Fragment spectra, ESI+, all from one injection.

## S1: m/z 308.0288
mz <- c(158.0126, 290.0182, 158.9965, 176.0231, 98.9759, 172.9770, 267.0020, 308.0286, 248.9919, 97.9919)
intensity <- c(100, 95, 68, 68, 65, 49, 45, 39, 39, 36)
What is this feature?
Precursor loses H2O to 290.0182. Observed at 3.7 min.

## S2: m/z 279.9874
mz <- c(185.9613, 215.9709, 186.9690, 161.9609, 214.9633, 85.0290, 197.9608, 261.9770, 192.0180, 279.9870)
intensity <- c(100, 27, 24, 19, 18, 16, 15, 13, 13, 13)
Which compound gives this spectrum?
Likely inorganic or metal-containing ion. Observed at 3.7 min.

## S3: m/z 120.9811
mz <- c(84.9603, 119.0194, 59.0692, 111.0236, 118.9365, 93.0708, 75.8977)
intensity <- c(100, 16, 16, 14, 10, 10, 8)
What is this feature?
Precursor loses 2 H2O to 84.9603. Observed at 3.6 min.

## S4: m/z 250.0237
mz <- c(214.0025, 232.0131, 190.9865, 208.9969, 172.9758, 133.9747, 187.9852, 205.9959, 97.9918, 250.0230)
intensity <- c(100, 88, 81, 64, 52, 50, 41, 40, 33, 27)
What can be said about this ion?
Reads as calcium adduct ion (CaC7H11N2O4Na+). Observed at 3.9 min.

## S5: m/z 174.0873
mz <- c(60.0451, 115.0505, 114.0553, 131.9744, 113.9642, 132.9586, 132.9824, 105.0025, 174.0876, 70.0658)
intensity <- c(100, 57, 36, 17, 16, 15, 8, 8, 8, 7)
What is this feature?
Likely formula C6H11N3O3 ([M+H]+, ion C6H12N3O3+). Observed at 3.9 min.
Peak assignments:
60.0451 C2H6NO+ (C4H6N2O2 lost)
70.0658 C4H8N+ (C2H4N2O3 lost)
114.0553 C5H8NO2+ (CH4N2O lost)
115.0505 C4H7N2O2+ (C2H5NO lost)
174.0876 precursor

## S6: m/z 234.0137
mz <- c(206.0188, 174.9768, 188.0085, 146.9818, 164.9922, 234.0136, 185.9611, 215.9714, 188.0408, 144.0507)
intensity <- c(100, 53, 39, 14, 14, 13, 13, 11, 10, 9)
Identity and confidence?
Precursor loses CO to 206.0188, CH2O2 to 188.0085. Candidate ion formulas, none certain: C5H10NNaO6P+ 0.11. Observed at 3.8 min.

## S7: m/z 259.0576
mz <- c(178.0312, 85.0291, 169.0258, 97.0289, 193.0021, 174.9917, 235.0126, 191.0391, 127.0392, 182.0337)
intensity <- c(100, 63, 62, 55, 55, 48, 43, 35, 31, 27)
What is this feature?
Small ions: 127.0392 C6H7O3+, 97.0289 C5H5O2+, 85.0291 C4H5O2+. Observed at 3.6 min.

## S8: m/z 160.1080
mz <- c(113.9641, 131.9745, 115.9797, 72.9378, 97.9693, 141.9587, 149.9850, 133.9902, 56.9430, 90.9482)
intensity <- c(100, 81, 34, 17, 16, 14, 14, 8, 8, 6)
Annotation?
Likely inorganic or metal-containing ion. Observed at 3.9 min.

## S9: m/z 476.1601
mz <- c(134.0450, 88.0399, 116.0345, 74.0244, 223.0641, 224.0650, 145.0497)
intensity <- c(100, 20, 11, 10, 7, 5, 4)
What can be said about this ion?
Small ions: 116.0345 C4H6NO3+, 88.0399 C3H6NO2+, 74.0244 C2H4NO2+. Observed at 3.6 min.

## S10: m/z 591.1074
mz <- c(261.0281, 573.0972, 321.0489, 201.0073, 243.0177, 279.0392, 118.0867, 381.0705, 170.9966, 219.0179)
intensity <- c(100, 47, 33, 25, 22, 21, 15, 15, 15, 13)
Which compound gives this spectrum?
Precursor loses H2O to 573.0972. Small ions: 118.0867 C5H12NO2+. Observed at 3.7 min.

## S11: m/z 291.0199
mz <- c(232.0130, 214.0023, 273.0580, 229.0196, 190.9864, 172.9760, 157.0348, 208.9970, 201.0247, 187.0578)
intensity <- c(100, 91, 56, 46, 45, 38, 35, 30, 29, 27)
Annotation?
Not annotated. Observed at 3.9 min.

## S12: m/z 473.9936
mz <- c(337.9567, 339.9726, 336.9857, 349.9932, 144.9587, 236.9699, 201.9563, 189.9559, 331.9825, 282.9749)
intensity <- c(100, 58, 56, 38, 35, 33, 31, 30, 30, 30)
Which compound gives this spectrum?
Likely inorganic or metal-containing ion. Observed at 3.7 min.

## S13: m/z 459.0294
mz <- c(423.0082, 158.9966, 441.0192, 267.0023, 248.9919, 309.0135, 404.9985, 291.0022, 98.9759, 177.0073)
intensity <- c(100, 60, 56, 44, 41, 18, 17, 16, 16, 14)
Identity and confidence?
Precursor loses H2O to 441.0192, 3 H2O to 404.9985. Candidate ion formulas, none certain: C18H16N2NaO7S2+ 0.10. Observed at 3.7 min.

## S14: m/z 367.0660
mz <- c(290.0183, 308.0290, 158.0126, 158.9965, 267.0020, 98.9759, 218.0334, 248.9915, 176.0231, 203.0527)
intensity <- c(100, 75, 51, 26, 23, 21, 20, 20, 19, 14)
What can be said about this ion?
Reads as calcium adduct ion (CaC10H19N2O10+). Observed at 3.8 min.

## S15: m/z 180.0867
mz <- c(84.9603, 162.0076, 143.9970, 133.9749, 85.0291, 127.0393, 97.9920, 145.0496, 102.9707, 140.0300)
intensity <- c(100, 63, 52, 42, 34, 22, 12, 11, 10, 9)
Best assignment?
Ion formula C6H14NO5+; adduct and structure open. Much of the strong signal is not assigned to this ion. Observed at 3.8 min.

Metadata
Organism: Gossypium
Mass spectrometer: Q Exactive
Preparation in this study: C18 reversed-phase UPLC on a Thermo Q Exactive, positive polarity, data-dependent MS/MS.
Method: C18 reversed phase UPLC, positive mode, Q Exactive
Material: cotton leaves
Dataset: Massive Cotton pos gutcontent faeces
